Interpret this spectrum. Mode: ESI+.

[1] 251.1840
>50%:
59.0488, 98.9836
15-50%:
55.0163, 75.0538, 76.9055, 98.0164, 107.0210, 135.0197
Ion formula probably C12H27O5+. A better scan would help confirm this. Some main peaks are unassigned, so the spectrum may be mixed. Retention time: 272 s. Collision energy 35.

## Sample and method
Species: Homo sapiens
Instrument: Obitrap ID-X Tribrid
Study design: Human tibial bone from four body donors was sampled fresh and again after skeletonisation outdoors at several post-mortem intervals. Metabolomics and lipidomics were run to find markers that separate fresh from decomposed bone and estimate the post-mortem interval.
Clinical group: deceased body donor
Material: tibial bone
Method: HILIC, positive ESI, metabolomics
Decomposition stage: Skeletonised
Time: 790 days post-mortem
Study: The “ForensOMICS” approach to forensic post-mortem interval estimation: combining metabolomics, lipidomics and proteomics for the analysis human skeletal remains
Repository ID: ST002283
